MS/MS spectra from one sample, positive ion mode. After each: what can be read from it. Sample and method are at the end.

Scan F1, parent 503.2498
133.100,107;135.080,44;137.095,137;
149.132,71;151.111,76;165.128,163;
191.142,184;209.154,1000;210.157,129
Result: [M+H]+ of C24H38O11; a weak lead is CC1=C(C=CC(C)OC2OC(COC3OCC(O)C(O)C3O)C(O)C(O)C2O)C(C)(C)CC(=O)C1 or something close to it. Likely class: Fatty Acyls. Confidence 0.51. It comes off at 3.9 min.
Possible structures for C24H38O11 [M+H]+ (probability): CC1=C(C=CC(C)OC2OC(COC3OCC(O)C(O)C3O)C(O)C(O)C2O)C(C)(C)CC(=O)C1: 25% | CC1=CC(=O)CC(C)(C)C1C=CC(C)OC1OC(COC2OC(CO)C(O)C2O)C(O)C(O)C1O: 7% | CC1=C(C=CC(C)OC2OC(CO)C(O)C(O)C2OC2OCC(O)(CO)C2O)C(C)(C)CC(=O)C1: 5% | 3-Oxo-alpha-ionol 9-[apiosyl-(1->6)-glucoside], CC1=CC(=O)CC(C)(C)C1C=CC(C)OC1OC(COC2OCC(O)(CO)C2O)C(O)C(O)C1O: 3% | none of these: 60%
Assigned peaks: m/z 209.154 C13H21O2+ | m/z 191.142 C13H19O+ | m/z 165.128 C11H17O+ | m/z 151.111 C10H15O+ | m/z 149.132 C11H17+ | m/z 137.095 C9H13O+ | m/z 135.080 C9H11O+ | m/z 133.100 C10H13+

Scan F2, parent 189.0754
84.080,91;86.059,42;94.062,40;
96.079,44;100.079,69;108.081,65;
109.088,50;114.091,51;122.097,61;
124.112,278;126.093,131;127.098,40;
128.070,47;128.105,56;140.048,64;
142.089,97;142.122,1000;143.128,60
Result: Tentative composition C8H13O5+. This spectrum alone may not be enough to confirm it. Much of the strong signal is not assigned to this ion. It comes off at 0.3 min.

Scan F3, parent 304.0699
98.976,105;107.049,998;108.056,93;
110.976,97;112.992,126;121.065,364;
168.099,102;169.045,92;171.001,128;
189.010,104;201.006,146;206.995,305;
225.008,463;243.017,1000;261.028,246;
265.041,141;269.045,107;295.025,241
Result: Probably not a sample metabolite as such: calcium adduct ion, CaC10H18NO7+. Confidence 0.62. It comes off at 4.0 min.

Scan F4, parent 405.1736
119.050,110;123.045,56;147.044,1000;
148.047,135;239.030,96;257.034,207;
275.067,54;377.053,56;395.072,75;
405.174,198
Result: Tentative composition C16H30NaO10+. Confidence 0.58. It comes off at 3.1 min.
Assigned peaks: m/z 405.174 precursor | m/z 147.044 C9H7O2+ | m/z 123.045 C7H7O2+ | m/z 119.050 C8H7O+

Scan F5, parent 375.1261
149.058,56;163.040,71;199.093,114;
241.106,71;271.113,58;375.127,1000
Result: Tentative composition C14H24NaO10+. Confidence 0.87. It comes off at 3.0 min.
Assigned peaks: m/z 375.127 precursor | m/z 199.093 C8H16NaO4+ | m/z 163.040 C9H7O3+ | m/z 149.058 C7H10NaO2+

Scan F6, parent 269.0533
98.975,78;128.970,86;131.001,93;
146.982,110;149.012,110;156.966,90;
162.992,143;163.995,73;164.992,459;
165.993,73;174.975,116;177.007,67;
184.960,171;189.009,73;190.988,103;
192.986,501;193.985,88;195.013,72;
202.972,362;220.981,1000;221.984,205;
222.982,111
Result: Reads as metal adduct ion. This scan alone may not settle the call. Confidence 0.60. It comes off at 0.2 min.

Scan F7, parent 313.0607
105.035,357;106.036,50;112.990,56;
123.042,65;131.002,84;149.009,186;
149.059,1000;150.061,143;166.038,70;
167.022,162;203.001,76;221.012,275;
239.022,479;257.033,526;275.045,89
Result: Candidate ion formulas, none certain: C11H13N4O5S+, score 0.67. The first would be C11H12N4O5S as [M+H]+. Assuming C11H13N4O5S+: peaks explained: 275.045 C8H11N4O5S+, 257.033 C8H9N4O4S+, 239.022 C8H7N4O3S+, 221.012 C8H5N4O2S+, 149.059 C9H9O2+, 112.990 CH5O4S+. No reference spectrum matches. It comes off at 1.4 min.

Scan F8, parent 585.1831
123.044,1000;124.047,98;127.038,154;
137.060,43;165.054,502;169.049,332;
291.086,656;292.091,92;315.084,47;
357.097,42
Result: [M+H]+ of C26H32O15; a weak lead is 3-hydroxyphloretin 2'-O-xylosylglucoside, O=C(CCc1ccc(O)c(O)c1)c1c(O)cc(O)cc1OC1OC(COC2OCC(O)C(O)C2O)C(O)C(O)C1O or something close to it. Likely class: Flavonoids. Confidence 0.52. It comes off at 3.7 min.
Assigned peaks: m/z 357.097 C19H17O7+ | m/z 315.084 C17H15O6+ | m/z 291.086 C15H15O6+ | m/z 169.049 C8H9O4+ | m/z 165.054 C9H9O3+ | m/z 137.060 C8H9O2+ | m/z 127.038 C6H7O3+ | m/z 123.044 C7H7O2+

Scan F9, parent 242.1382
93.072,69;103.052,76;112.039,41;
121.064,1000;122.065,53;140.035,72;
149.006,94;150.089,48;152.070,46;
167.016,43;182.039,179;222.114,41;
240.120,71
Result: Candidate ion formulas, none certain: C12H20NO4+, score 0.78. The first would be C12H19NO4 as [M+H]+. Assuming C12H20NO4+: peaks explained: 152.070 C8H10NO2+, 140.035 C6H6NO3+, 121.064 C8H9O+, 112.039 C5H6NO2+. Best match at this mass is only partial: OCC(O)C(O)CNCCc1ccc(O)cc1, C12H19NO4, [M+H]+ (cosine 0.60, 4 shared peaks). It comes off at 0.5 min.

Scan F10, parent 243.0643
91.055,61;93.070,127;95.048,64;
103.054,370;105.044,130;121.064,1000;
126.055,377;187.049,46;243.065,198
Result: Small ions: 103.054 C8H7+, 93.070 C7H9+, 91.055 C7H7+. Candidate ion formulas, none certain: C9H12ClN4O2+, score 0.27. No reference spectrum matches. It comes off at 4.6 min.

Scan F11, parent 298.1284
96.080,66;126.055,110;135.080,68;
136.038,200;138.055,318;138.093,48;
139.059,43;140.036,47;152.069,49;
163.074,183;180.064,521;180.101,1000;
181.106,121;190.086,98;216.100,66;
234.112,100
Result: C14H20NO6+; most likely C14H19NO6 as [M+H]+. No structure assigned. Confidence 0.79. It comes off at 3.9 min.
Assigned peaks: m/z 234.112 C13H16NO3+ | m/z 216.100 C13H14NO2+ | m/z 190.086 C11H12NO2+ | m/z 180.101 C10H14NO2+ | m/z 138.055 C7H8NO2+ | m/z 136.038 C7H6NO2+ | m/z 135.080 C9H11O+ | m/z 126.055 C6H8NO2+ | m/z 96.080 C6H10N+

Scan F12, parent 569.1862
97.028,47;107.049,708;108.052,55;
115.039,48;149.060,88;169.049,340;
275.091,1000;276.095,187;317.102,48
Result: C26H33O14+; most likely C26H32O14 as [M+H]+. No structure assigned. Likely class: Flavonoids. Confidence 1.00. It comes off at 3.9 min.
Possible structures for C26H32O14 [M+H]+ (probability): O=C(CCc1ccc(O)cc1)c1c(O)cc(O)cc1OC1OC(COC2OCC(O)C(O)C2O)C(O)C(O)C1O: 30% | Phloretin xylosyl-galactoside, O=C(CCc1ccc(O)cc1)c1c(O)cc(O)cc1OC1OC(CO)C(O)C(O)C1OC1OC(CO)C(O)C1O: 4% | none of these: 66%
Assigned peaks: m/z 317.102 C17H17O6+ | m/z 275.091 C15H15O5+ | m/z 169.049 C8H9O4+ | m/z 149.060 C9H9O2+ | m/z 115.039 C5H7O3+ | m/z 107.049 C7H7O+ | m/z 97.028 C5H5O2+

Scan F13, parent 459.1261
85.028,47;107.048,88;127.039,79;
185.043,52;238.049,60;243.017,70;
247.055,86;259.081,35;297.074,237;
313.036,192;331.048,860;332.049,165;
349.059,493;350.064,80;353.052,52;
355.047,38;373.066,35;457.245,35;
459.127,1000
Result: Composition C21H24NaO10+; not identified further. Much of the strong signal is not assigned to this ion. It comes off at 4.2 min.

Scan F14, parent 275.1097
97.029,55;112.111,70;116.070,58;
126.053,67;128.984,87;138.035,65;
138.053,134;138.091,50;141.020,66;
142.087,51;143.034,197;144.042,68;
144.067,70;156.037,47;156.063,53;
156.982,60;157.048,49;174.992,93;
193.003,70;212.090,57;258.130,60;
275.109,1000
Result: Small ions: 116.070 C5H10NO2+, 97.029 C5H5O2+. Formula: undetermined. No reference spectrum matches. It comes off at 0.4 min.

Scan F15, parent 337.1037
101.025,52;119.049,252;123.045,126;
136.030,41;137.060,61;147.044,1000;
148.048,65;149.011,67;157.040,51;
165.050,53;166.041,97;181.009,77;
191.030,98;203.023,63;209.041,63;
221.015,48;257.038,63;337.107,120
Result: [M+Na]+ of C18H18O5; best candidate, uncertain: Diethylene glycol dibenzoate, O=C(OCCOCCOC(=O)c1ccccc1)c1ccccc1. Another ion of the same compound would help confirm this. Confidence 0.52. It comes off at 1.6 min.
Assigned peaks: m/z 337.107 precursor | m/z 209.041 C8H10NaO5+ | m/z 191.030 C8H8NaO4+ | m/z 147.044 C9H7O2+ | m/z 137.060 C8H9O2+ | m/z 123.045 C7H7O2+ | m/z 119.049 C8H7O+

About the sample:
Source given for the study: food metagenome
Acquired on: maXis
Sample: method: dilution 1x; material: apple cider vinegar w/ mother
Study: GFOP - subsets - Qemistree
MassIVE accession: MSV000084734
